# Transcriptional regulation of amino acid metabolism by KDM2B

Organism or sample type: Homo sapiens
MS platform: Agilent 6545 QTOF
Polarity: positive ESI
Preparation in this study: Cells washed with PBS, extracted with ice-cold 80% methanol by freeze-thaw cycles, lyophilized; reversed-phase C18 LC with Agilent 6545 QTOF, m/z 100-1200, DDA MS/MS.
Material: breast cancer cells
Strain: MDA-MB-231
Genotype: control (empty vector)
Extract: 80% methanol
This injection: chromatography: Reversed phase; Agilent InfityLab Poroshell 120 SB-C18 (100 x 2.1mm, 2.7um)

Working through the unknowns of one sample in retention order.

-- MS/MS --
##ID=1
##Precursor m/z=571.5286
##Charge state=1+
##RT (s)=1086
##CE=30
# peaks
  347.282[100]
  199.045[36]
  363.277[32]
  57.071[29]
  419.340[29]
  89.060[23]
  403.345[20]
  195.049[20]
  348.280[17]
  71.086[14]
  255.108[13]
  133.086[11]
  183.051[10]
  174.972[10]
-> By mass alone: 133.086 C6H13O3+, 89.060 C4H9O2+. Possible markers: 89.060 (polyethylene glycol unit).

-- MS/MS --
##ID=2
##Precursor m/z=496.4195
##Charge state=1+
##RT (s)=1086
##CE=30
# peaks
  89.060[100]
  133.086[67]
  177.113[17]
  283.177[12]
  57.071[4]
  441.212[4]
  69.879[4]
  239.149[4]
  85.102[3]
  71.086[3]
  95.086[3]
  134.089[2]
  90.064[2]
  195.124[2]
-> Likely formula C26H54O7 ([M+NH4]+, ion C26H58NO7+). (p = 0.89).
Annotated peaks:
- 57.071 C4H9+
- 283.177 C12H27O7+
Ranked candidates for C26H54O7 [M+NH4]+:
- 3,6,9,12,15,18-Hexaoxadotriacontan-1-ol, CCCCCCCCCCCCCCOCCOCCOCCOCCOCCOCCO: 30%
- CCCCCCCCCCCCC(C)OCCOCCOCCOCCOCCOCCO (in silico): 7%
- not listed: 63%

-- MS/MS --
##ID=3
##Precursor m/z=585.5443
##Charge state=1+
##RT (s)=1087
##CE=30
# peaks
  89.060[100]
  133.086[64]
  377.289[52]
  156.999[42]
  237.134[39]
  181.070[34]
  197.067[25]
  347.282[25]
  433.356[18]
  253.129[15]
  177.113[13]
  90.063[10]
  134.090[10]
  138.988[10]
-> By mass alone: 133.086 C6H13O3+, 89.060 C4H9O2+. Possible markers: 133.086 (polyethylene glycol unit), 89.060 (polyethylene glycol unit).

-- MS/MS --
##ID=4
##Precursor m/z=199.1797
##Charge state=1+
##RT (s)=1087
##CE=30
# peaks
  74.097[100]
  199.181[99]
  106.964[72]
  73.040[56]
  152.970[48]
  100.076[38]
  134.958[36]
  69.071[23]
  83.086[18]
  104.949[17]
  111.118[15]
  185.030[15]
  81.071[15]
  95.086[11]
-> Likely formula C11H22N2O ([M+H]+, ion C11H23N2O+). (p = 0.88).
Annotated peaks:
- 69.071 C5H9+
- 73.040 C2H5N2O+
- 74.097 C4H12N+
- 81.071 C6H9+
- 83.086 C6H11+
- 95.086 C7H11+
- 100.076 C5H10NO+ (loss of C6H13N)
- 111.118 C8H15+ (loss of C3H8N2O)
- 199.181 C11H23N2O+ precursor
Ranked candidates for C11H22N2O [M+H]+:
- 3-cyclohexyl-1,1-diethylurea, CCN(CC)C(=O)NC1CCCCC1: 10%
- not listed: 90%

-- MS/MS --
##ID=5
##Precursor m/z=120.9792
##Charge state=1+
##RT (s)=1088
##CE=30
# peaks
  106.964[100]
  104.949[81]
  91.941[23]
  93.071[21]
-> Likely inorganic or metal-containing ion. (p = 0.80)

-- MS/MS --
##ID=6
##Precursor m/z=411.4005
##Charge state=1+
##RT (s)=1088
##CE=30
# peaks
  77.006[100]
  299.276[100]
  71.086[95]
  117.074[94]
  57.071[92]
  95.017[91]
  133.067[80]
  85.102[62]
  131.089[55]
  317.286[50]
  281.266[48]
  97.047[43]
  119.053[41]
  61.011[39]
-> By mass alone: 85.102 C6H13+, 71.086 C5H11+.

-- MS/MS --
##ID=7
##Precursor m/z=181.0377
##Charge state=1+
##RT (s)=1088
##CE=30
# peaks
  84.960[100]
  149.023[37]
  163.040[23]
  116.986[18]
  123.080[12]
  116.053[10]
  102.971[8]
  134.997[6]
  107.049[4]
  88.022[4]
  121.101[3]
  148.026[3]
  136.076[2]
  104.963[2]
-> Likely metal adduct ion. (p = 0.58)

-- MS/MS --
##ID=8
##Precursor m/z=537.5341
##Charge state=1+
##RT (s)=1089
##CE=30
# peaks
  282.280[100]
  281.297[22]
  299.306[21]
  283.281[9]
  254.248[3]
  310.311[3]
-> Tentatively N-[2-(hexadecanoylamino)ethyl]hexadecanamide, CCCCCCCCCCCCCCCC(=O)NCCNC(=O)CCCCCCCCCCCCCCC or a related isomer (C34H68N2O2, [M+H]+). Class: Fatty Acyls. (p = 0.68).
Annotated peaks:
- 282.280 C18H36NO+
Ranked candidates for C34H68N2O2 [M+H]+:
- N-[2-(hexadecanoylamino)ethyl]hexadecanamide, CCCCCCCCCCCCCCCC(=O)NCCNC(=O)CCCCCCCCCCCCCCC: 68%
- not listed: 32%

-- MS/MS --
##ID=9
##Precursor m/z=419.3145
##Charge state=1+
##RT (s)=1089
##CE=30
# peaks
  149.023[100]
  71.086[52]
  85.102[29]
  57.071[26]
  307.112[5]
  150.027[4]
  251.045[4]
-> By mass alone: 85.102 C6H13+, 71.086 C5H11+.

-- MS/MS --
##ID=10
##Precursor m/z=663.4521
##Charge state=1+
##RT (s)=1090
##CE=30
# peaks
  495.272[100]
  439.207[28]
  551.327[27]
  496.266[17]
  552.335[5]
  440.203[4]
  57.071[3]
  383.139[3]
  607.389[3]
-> Ion formula probably C42H64O4P+. This spectrum alone may not be enough to confirm it. Much of the strong signal is not assigned to this ion.

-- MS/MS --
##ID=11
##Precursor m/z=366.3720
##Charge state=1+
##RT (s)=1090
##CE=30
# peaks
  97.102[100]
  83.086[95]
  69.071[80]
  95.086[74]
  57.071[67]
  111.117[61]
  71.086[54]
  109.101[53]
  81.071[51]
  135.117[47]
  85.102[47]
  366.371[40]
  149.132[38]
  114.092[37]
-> Likely formula C24H47NO ([M+H]+, ion C24H48NO+). Class: Fatty Acyls. (p = 0.92).
Annotated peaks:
- 57.071 C4H9+
- 69.071 C5H9+
- 71.086 C5H11+
- 81.071 C6H9+
- 83.086 C6H11+
- 85.102 C6H13+
- 95.086 C7H11+
- 97.102 C7H13+
- 109.101 C8H13+
- 111.117 C8H15+
- 114.092 C6H12NO+
- 135.117 C10H15+
- 366.371 C24H48NO+ precursor

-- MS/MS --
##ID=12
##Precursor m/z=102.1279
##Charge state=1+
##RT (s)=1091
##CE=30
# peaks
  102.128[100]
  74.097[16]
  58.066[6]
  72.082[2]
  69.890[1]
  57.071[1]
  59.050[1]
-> Likely Triethylamine, CCN(CC)CC (C6H15N, [M+H]+). Class: Organonitrogen compounds. (p = 0.77).
Annotated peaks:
- 57.071 C4H9+ (loss of C2H7N)
- 58.066 C3H8N+ (loss of C3H8)
- 72.082 C4H10N+ (loss of C2H6)
- 74.097 C4H12N+ (loss of C2H4)
- 102.128 C6H16N+ precursor
Ranked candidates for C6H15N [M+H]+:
- Triethylamine, CCN(CC)CC: 77%
- not listed: 23%

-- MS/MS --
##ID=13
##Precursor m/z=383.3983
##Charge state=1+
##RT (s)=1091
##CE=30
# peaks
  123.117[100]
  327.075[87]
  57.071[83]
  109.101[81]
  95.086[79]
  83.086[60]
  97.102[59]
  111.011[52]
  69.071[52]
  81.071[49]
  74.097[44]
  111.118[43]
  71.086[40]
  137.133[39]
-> A weak lead: FA 24:1 amide, C24H47NO, [M+NH4]+. This ion alone may not settle the call. (p = 0.56).
Annotated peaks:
- 57.071 C4H9+
- 69.071 C5H9+
- 71.086 C5H11+
- 74.097 C4H12N+
- 81.071 C6H9+
- 83.086 C6H11+
- 95.086 C7H11+
- 97.102 C7H13+
- 109.101 C8H13+
- 111.118 C8H15+
- 123.117 C9H15+
- 137.133 C10H17+

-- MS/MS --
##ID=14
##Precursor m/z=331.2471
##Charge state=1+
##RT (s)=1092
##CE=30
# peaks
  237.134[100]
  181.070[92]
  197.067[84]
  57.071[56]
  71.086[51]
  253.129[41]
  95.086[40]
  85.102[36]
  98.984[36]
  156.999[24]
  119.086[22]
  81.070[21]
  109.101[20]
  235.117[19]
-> Ion formula probably C18H35O5+. This spectrum alone may not be enough to confirm it. Much of the strong signal is not assigned to this ion.

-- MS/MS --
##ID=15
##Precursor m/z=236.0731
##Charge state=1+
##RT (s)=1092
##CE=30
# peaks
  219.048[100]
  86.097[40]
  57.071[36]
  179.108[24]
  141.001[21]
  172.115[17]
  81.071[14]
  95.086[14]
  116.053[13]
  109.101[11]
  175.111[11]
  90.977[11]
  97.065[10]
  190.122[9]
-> Ion formula probably C12H14NO2S+. (p = 0.79).
Annotated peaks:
- 57.071 C4H9+
- 81.071 C6H9+
- 95.086 C7H11+
- 97.065 C6H9O+
- 141.001 C6H5O2S+ (loss of C6H9N)
- 219.048 C12H11O2S+ (loss of NH3)
Ranked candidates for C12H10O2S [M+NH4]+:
- Diphenylsulfone, O=S(=O)(c1ccccc1)c1ccccc1: 48%
- not listed: 52%
